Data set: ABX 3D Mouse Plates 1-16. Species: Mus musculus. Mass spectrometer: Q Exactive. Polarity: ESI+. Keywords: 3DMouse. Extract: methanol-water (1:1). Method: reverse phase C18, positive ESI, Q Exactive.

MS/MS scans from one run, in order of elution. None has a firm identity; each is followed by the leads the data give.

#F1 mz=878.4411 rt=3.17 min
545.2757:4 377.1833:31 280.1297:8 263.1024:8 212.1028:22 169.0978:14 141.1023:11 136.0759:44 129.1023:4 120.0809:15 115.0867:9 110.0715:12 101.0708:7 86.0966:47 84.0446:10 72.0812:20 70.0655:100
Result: Small ions: 169.0978 C8H13N2O2+, 141.1023 C7H13N2O+, 136.0759 C8H10NO+, 120.0809 C8H10N+, 115.0867 C5H11N2O+, 110.0715 C5H8N3+, 101.0708 C4H9N2O+, 86.0966 C5H12N+, 84.0446 C4H6NO+, 72.0812 C4H10N+, 70.0655 C4H8N+. Commonly read as 136.0759 (tyrosine immonium), 120.0809 (phenylalanine immonium), 86.0966 (leucine or isoleucine immonium), though other structures fit.

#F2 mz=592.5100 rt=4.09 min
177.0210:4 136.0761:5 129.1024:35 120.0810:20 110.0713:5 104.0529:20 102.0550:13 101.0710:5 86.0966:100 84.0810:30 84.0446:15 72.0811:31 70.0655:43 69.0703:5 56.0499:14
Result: Small ions: 136.0761 C8H10NO+, 120.0810 C8H10N+, 110.0713 C5H8N3+, 102.0550 C4H8NO2+, 86.0966 C5H12N+, 84.0810 C5H10N+, 84.0446 C4H6NO+, 72.0811 C4H10N+, 70.0655 C4H8N+, 56.0499 C3H6N+. Commonly read as 120.0810 (phenylalanine immonium), 86.0966 (leucine or isoleucine immonium), 84.0810 (lysine or pipecolate immonium), though other structures fit.

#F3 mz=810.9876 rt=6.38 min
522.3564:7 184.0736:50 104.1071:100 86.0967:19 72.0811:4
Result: Small ions: 104.1071 C5H14NO+, 86.0967 C5H12N+. Commonly read as 104.1071 (choline), though other structures fit.

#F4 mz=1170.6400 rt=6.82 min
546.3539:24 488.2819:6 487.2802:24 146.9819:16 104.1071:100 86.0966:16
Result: Small ions: 104.1071 C5H14NO+, 86.0966 C5H12N+. Commonly read as 104.1071 (choline), 86.0966 (leucine or isoleucine immonium), though other structures fit.

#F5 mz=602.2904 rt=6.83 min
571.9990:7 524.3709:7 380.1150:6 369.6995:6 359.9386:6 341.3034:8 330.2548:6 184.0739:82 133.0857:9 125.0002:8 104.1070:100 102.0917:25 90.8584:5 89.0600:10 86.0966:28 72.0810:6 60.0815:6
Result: Small ions: 104.1070 C5H14NO+, 102.0917 C5H12NO+, 89.0600 C4H9O2+, 86.0966 C5H12N+, 72.0810 C4H10N+, 60.0815 C3H10N+. Commonly read as 104.1070 (choline), though other structures fit.
